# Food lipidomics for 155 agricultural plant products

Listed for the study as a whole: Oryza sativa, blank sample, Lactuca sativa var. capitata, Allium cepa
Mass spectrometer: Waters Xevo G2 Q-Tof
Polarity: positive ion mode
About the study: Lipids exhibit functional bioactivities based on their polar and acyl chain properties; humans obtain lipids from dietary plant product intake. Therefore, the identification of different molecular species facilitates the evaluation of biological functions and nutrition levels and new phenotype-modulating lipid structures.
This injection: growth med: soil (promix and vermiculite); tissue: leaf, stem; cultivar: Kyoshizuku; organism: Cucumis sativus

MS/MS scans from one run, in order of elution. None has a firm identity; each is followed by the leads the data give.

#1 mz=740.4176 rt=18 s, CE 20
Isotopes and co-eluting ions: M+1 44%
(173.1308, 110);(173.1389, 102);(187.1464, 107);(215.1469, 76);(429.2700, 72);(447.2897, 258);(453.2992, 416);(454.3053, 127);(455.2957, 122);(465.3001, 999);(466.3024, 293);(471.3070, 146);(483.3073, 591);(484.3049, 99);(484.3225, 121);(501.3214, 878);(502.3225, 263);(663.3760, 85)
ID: Ion C38H62NO13+, likely [M+NH4]+ of C38H58O13; structure open. Class: Steroids and steroid derivatives.
Assigned peaks: 173.1308 = C13H17+ | 187.1464 = C14H19+ | 429.2700 = C19H41O10+ | 453.2992 = C29H41O4+ | 455.2957 = C25H43O7+ | 471.3070 = C29H43O5+ | 483.3073 = C30H43O5+ | 484.3049 = C29H42NO5+ | 484.3225 = C26H46NO7+ | 663.3760 = C36H55O11+ loss of C2H7NO2
Chance of each structure for C38H58O13 [M+NH4]+: CC(=O)OC(C)(C)C=CC(=O)C(C)(O)C1C(O)CC2(C)C3CC=C4C(CC(OC5OC(CO)C(O)C(O)C5O)C(O)C4(C)C)C3(C)C(=O)CC12C (6%) | CC(=O)OC(C)(C)C=CC(=O)C(C)(O)C1C(O)CC2(C)C3CC=C4C(CCC(OC5OC(CO)C(O)C(O)C5O)C4(C)C)C3(CO)C(=O)CC12C (in silico) (5%) | none of these (89%)

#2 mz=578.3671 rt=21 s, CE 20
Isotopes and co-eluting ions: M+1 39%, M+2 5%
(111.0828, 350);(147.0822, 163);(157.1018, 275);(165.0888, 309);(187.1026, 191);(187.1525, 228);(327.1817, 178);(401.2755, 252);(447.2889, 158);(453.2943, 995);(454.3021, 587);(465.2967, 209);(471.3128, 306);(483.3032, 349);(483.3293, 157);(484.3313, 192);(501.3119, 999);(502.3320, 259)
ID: Small ions: 157.1018 C12H13+. No formula scored well. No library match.

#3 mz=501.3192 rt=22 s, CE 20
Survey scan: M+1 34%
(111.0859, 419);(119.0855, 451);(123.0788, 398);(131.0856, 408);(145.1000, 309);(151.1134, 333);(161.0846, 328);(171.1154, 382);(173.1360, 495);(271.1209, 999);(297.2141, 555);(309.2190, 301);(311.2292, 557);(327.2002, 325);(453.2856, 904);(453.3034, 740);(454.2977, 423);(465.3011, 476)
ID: Best ion formula, uncertain: C30H45O6+. A better scan would help confirm this. Much of the strong signal is not assigned to this ion.

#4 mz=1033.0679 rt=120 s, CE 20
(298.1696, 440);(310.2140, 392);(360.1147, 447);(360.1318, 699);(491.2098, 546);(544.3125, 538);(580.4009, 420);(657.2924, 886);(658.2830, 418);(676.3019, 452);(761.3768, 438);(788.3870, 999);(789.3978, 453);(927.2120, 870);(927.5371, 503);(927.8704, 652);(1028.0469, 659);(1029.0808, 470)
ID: Likely multiply charged ion. This ion alone may not settle the call. The spectrum may be mixed.

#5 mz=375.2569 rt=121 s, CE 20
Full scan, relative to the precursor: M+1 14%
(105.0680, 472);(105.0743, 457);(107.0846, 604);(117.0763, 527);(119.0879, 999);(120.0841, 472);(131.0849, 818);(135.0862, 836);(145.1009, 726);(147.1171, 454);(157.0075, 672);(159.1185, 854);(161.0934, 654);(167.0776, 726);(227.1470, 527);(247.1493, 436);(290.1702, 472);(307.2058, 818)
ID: Best ion formula, uncertain: C23H35O4+. A better scan would help confirm this. Much of the strong signal is not assigned to this ion.

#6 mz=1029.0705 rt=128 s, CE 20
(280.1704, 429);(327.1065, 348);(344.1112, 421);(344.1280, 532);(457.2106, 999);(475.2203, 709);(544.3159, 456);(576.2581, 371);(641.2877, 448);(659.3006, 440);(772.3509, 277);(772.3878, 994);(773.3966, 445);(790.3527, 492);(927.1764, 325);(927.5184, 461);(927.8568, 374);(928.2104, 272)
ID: Likely multiply charged ion. This ion alone may not settle the call. The spectrum may be mixed.

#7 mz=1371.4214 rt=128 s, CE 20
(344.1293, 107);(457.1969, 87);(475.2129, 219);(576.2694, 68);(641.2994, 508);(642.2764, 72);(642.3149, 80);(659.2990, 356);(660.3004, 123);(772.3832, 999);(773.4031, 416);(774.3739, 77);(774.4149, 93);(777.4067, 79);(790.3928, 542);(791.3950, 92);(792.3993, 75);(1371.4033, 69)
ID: Likely multiply charged ion. This ion alone may not settle the call. The spectrum may be mixed.

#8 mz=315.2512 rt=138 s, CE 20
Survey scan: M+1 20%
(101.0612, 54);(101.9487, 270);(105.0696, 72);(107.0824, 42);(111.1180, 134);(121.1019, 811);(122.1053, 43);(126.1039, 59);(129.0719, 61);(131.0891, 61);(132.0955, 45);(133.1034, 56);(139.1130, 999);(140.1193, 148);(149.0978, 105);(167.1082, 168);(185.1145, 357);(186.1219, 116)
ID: [M+H]+ of C18H34O4; best candidate, uncertain: Dibutyl sebacate, CCCCOC(=O)CCCCCCCCC(=O)OCCCC. Class: Fatty Acyls.
Assigned peaks: 101.0612 = C5H9O2+ | 105.0696 = C8H9+ | 111.1180 = C8H15+ | 139.1130 = C9H15O+ | 149.0978 = C10H13O+ | 167.1082 = C10H15O2+
Chance of each structure for C18H34O4 [M+H]+: Dibutyl sebacate, CCCCOC(=O)CCCCCCCCC(=O)OCCCC (57%) | bis(2-methylpropyl) decanedioate, CC(C)COC(=O)CCCCCCCCC(=O)OCC(C)C (7%) | none of these (36%)

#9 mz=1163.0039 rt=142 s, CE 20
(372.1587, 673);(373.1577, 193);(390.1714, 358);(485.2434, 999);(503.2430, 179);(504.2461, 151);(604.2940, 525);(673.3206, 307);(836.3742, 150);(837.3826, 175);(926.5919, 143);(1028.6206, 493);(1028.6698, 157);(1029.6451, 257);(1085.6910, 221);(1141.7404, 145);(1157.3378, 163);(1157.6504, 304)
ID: Likely multiply charged ion. This ion alone may not settle the call. The spectrum may be mixed.

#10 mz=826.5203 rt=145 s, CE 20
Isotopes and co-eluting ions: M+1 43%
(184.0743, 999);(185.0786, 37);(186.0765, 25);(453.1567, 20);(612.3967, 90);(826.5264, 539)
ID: Best ion formula, uncertain: C44H77NO11P+.
Assigned peaks: 612.3967 = C33H59NO7P+ | 826.5264 = C44H77NO11P+ precursor

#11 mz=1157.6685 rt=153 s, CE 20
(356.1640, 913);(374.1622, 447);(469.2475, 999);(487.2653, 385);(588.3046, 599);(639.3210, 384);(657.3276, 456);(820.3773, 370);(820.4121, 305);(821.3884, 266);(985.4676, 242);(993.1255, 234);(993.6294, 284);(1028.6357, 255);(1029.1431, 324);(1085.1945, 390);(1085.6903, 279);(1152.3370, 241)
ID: Likely multiply charged ion. This ion alone may not settle the call. The spectrum may be mixed.

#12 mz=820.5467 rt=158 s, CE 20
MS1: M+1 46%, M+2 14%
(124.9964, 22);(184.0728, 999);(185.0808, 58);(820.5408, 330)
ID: Probably PC 38:7;O, C46H78NO9P, as [M+H]+.
Assigned peaks: 184.0728 = C5H15NO4P+ | 185.0808 = C9H13O4+ | 820.5408 = C46H79NO9P+ precursor

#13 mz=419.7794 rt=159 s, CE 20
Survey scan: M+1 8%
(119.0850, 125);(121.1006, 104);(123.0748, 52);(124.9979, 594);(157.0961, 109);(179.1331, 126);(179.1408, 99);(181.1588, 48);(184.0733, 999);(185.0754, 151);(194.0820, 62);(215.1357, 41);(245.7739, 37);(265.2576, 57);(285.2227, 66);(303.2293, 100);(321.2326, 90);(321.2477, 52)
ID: Likely multiply charged ion. This ion alone may not settle the call.

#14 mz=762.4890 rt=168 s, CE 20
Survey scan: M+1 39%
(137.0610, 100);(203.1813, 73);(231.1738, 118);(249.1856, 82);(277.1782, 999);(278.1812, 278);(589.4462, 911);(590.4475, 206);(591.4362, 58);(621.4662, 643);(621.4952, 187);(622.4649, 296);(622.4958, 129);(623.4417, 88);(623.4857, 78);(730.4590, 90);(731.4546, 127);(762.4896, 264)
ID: A weak lead: PE 34:3;O3, C39H72NO11P, [M+H]+.
Assigned peaks: 137.0610 = C8H9O2+ | 203.1813 = C15H23+ | 231.1738 = C16H23O+ | 249.1856 = C16H25O2+ | 277.1782 = C17H25O3+ | 589.4462 = C36H61O6+ | 591.4362 = C32H64O7P+ | 730.4590 = C38H69NO10P+ loss of CH4O | 731.4546 = C38H68O11P+ loss of CH5N | 762.4896 = C39H73NO11P+ precursor

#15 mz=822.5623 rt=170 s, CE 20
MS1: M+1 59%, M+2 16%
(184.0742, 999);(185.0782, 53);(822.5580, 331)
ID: Probably PC 38:6;O, C46H80NO9P, as [M+H]+.

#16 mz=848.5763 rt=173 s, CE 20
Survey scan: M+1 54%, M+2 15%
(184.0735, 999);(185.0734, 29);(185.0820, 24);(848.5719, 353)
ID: Probably PC 40:7;O, C48H82NO9P, as [M+H]+. A better scan would help confirm this.
Assigned peaks: 184.0735 = C5H15NO4P+ | 848.5719 = C48H83NO9P+ precursor

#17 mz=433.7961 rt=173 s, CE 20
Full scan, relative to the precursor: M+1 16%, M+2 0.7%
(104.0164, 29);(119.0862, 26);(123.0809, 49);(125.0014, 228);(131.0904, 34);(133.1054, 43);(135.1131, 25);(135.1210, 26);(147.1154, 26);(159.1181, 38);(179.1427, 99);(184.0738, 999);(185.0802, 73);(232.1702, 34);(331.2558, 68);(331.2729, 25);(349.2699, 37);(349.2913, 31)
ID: Likely multiply charged ion. This ion alone may not settle the call.

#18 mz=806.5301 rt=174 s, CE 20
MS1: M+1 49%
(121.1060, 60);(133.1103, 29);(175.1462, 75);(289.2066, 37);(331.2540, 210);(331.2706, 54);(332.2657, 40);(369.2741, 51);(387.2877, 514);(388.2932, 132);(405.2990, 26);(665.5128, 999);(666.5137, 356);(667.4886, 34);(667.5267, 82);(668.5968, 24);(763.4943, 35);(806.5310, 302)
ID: Best ion formula, uncertain: C45H77NO9P+.

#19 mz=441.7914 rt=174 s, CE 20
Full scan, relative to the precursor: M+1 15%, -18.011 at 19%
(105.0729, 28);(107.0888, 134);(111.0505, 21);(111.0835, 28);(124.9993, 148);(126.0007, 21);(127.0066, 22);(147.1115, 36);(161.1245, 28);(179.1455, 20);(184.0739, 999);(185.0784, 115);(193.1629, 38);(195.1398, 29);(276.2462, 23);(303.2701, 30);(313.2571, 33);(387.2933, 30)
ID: Likely multiply charged ion. This ion alone may not settle the call.

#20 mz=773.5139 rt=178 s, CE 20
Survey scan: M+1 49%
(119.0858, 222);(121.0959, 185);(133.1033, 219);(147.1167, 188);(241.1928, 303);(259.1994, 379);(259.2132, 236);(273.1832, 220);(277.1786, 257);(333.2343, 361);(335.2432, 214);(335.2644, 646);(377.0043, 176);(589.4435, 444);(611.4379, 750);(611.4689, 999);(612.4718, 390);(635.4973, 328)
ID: No formula scored well. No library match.

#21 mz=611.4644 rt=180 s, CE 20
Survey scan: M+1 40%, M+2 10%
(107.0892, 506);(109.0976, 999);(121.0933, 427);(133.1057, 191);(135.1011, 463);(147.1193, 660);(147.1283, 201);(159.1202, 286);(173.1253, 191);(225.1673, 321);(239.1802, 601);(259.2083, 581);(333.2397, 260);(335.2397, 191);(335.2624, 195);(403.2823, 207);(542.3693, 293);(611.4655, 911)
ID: Small ions: 135.1011 C6H15O3+. No formula scored well. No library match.

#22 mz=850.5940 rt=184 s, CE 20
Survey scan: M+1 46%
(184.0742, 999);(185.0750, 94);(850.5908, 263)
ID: Probably PC 40:6;O, C48H84NO9P, as [M+H]+.

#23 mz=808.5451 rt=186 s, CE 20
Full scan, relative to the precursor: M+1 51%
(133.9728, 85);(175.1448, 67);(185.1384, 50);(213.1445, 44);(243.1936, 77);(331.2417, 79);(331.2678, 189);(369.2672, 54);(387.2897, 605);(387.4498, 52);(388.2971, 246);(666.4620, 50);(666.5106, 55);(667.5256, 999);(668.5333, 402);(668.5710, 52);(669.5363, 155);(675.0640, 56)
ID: Best ion formula, uncertain: C45H79NO9P+.
Assigned peaks: 133.9728 = C2NO6+ | 243.1936 = C14H27O3+ | 387.2897 = C25H39O3+ | 668.5333 = C39H75NO5P+

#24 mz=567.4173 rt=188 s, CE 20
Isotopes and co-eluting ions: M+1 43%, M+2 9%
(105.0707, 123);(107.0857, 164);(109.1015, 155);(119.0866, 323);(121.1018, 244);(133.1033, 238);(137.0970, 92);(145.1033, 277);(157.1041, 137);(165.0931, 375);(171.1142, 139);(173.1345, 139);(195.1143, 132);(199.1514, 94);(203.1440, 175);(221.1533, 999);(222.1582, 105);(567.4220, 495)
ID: Ion C40H55O2+, likely [M+H]+ of C40H54O2; structure open. Class: Prenol lipids.
Assigned peaks: 105.0707 = C8H9+ | 107.0857 = C8H11+ | 109.1015 = C8H13+ | 119.0866 = C9H11+ | 137.0970 = C9H13O+ | 173.1345 = C13H17+ | 203.1440 = C14H19O+ | 221.1533 = C14H21O2+ | 567.4220 = C40H55O2+ precursor
Chance of each structure for C40H54O2 [M+H]+: Diatoxanthin, CC(C#CC1=C(C)CC(O)CC1(C)C)=CC=CC(C)=CC=CC=C(C)C=CC=C(C)C=CC1=C(C)CC(O)CC1(C)C (7%) | CC(C#CC1=C(C)CCCC1(C)C)=CC=CC(C)=CC=CC=C(C)C=CC=C(C)C=CC12OC(CC1(C)C)CC2(C)O (in silico) (3%) | none of these (90%)

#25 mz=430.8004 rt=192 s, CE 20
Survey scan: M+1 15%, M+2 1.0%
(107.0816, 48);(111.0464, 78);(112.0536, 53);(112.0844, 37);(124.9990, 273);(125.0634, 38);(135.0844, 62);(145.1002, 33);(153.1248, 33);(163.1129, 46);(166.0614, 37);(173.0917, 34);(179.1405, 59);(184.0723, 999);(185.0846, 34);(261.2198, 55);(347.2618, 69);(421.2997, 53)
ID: Likely multiply charged ion. This ion alone may not settle the call.
